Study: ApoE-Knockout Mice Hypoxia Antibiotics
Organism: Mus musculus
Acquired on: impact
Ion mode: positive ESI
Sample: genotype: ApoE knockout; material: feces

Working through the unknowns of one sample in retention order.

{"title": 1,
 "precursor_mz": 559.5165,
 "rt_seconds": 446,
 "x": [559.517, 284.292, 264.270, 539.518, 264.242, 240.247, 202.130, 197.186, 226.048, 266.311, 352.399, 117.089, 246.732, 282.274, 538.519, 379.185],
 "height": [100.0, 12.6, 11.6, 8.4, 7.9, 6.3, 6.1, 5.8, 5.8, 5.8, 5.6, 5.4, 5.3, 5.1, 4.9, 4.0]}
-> Ion formula C34H68N2NaO2+; adduct and structure open. This ion alone may not settle the call.

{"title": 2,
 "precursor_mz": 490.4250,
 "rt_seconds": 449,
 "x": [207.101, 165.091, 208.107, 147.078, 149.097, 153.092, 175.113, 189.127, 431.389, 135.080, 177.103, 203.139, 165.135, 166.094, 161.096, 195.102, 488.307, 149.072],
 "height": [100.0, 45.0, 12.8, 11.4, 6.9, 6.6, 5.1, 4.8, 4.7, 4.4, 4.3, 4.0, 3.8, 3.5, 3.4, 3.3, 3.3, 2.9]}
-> Tentatively alpha-TOCHOPHERYL ACETATE, CC(=O)Oc1c(C)c(C)c2c(c1C)CCC(C)(CCCC(C)CCCC(C)CCCC(C)C)O2 or a related isomer (C31H52O3, [M+NH4]+). Class: Prenol lipids. A better scan would help confirm this.
Structure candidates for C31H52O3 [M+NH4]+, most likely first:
alpha-TOCHOPHERYL ACETATE, CC(=O)Oc1c(C)c(C)c2c(c1C)CCC(C)(CCCC(C)CCCC(C)CCCC(C)C)O2, p=0.54
CCC(C)CCCC(C)CCCC(C)CCC1(C)CCc2c(C)c(OC(C)=O)c(C)c(C)c2O1, p=0.03
CC(=O)Oc1c(C)c(C)c2c(c1C)CCC(C)(CCCCC(C)CCCC(C)CCC(C)C)O2, p=0.03
other, p=0.40

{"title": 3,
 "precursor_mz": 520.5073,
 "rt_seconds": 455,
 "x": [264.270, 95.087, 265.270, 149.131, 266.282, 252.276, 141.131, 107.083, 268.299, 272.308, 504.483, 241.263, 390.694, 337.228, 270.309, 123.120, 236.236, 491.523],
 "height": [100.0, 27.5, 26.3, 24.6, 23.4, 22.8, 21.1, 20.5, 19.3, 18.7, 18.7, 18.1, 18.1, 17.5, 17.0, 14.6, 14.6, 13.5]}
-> Tentative composition C34H66NO2+. Some main peaks are unassigned, so the spectrum may be mixed.

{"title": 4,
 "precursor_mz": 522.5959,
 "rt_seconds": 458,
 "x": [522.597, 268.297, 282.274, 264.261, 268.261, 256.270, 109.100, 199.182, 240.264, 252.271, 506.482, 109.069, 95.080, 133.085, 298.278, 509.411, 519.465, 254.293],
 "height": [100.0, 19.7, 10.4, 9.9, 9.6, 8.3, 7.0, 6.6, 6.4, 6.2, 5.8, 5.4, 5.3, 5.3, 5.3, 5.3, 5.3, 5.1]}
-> Tentative composition C36H76N+. A better scan would help confirm this.

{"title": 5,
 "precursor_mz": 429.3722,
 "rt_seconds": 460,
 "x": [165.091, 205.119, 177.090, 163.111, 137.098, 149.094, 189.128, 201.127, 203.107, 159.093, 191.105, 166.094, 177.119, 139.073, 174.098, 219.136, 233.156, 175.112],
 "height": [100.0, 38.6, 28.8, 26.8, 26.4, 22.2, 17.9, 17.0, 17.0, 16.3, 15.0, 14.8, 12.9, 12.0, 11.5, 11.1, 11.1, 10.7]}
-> Fragment formulas: 189.128 C13H17O+, 177.090 C11H13O2+, 165.091 C10H13O2+, 163.111 C11H15O+. Ion formula C29H49O2+; adduct and structure open.

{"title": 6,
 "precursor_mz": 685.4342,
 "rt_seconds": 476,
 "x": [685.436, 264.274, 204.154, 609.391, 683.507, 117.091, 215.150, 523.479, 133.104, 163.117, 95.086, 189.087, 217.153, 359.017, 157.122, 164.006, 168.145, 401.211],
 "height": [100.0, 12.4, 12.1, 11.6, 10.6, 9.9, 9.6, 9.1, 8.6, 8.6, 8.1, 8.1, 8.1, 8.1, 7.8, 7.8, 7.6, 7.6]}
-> Tentative composition C42H63NaO4P+. This ion alone may not settle the call.

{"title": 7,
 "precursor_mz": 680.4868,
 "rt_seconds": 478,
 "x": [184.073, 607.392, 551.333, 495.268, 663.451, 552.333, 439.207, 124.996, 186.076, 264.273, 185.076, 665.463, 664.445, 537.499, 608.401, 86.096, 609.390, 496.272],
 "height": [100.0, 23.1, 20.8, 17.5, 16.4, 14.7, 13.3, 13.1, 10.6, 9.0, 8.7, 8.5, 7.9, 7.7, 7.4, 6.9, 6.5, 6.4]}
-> Fragments with one fitting formula: 86.096 C5H12N+.
